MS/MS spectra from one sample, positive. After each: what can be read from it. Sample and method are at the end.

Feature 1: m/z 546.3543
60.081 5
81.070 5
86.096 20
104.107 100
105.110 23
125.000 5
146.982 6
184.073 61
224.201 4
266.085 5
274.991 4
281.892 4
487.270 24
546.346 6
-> Best ion formula, uncertain: C26H54NNaO7P+. (p = 0.72). RT 6.4 min.
Fragment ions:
- 60.081 C3H10N+
- 81.070 C6H9+
- 86.096 C5H12N+
- 104.107 C5H14NO+
- 146.982 C2H5NaO4P+

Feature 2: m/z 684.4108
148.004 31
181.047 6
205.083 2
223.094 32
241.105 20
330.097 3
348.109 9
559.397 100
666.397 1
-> Best ion formula, uncertain: C34H63NNaO9S+. Another ion of the same compound would help confirm this. (p = 0.67). RT 6.4 min.
Fragment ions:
- 181.047 C7H10NaO4+
- 223.094 C10H16NaO4+
- 559.397 C32H56NaO6+

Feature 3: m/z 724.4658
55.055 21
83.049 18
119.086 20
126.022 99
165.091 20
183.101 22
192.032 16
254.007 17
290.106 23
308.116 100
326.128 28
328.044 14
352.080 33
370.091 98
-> Small ions: 119.086 C9H11+, 83.049 C5H7O+, 55.055 C4H7+. Candidate ion formulas, none certain: C36H70NO11S+ (score 0.24, explains 93%). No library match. RT 6.4 min.

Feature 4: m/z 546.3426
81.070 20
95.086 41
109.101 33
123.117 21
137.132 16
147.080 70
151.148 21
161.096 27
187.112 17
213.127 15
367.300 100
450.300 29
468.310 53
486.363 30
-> C31H48NO7+; most likely C31H47NO7 as [M+H]+. No structure assigned. (p = 0.84). RT 6.5 min.
Fragment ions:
- 81.070 C6H9+
- 95.086 C7H11+
- 109.101 C8H13+
- 123.117 C9H15+
- 137.132 C10H17+
- 147.080 C10H11O+
- 151.148 C11H19+
- 161.096 C11H13O+
- 187.112 C13H15O+
- 213.127 C15H17O+
- 367.300 C26H39O+
- 450.300 C29H40NO3+
- 468.310 C29H42NO4+

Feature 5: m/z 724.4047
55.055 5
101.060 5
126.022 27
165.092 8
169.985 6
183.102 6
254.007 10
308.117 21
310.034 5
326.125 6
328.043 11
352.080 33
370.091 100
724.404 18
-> Small ions: 101.060 C5H9O2+, 55.055 C4H7+. No formula scored well. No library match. RT 6.5 min.

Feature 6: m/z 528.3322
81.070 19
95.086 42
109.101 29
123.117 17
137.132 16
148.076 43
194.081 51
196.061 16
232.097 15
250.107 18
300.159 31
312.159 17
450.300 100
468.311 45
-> C31H46NO6+; most likely C31H45NO6 as [M+H]+. No structure assigned. (p = 0.87). RT 6.5 min.
Fragment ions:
- 81.070 C6H9+
- 95.086 C7H11+
- 109.101 C8H13+
- 123.117 C9H15+
- 137.132 C10H17+
- 148.076 C9H10NO+
- 194.081 C10H12NO3+
- 196.061 C9H10NO4+
- 232.097 C13H14NO3+
- 250.107 C13H16NO4+
- 300.159 C18H22NO3+
- 312.159 C19H22NO3+
- 450.300 C29H40NO3+
- 468.311 C29H42NO4+

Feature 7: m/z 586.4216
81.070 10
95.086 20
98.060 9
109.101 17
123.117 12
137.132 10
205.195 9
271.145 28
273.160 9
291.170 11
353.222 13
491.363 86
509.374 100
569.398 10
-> C34H56N3O5+; most likely C34H52N2O5 as [M+NH4]+. No structure assigned. (p = 0.82). RT 6.5 min.
Fragment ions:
- 81.070 C6H9+
- 95.086 C7H11+
- 98.060 C5H8NO+
- 109.101 C8H13+
- 123.117 C9H15+
- 137.132 C10H17+
- 205.195 C15H25+
- 271.145 C16H19N2O2+
- 273.160 C16H21N2O2+
- 291.170 C16H23N2O3+
- 353.222 C22H29N2O2+
- 491.363 C32H47N2O2+
- 509.374 C32H49N2O3+

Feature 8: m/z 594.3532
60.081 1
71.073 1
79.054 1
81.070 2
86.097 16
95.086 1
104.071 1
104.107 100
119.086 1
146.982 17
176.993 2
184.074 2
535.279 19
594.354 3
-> Tentatively the lipid LPC 22:4 (C30H54NO7P, [M+Na]+). (p = 0.62). RT 6.6 min.
Fragment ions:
- 86.097 C5H12N+
- 104.107 C5H14NO+
- 146.982 C2H5NaO4P+
- 535.279 C27H45NaO7P+
- 594.354 C30H54NNaO7P+ precursor

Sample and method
Source given for the study: environmental samples
Instrument: Q Exactive
Study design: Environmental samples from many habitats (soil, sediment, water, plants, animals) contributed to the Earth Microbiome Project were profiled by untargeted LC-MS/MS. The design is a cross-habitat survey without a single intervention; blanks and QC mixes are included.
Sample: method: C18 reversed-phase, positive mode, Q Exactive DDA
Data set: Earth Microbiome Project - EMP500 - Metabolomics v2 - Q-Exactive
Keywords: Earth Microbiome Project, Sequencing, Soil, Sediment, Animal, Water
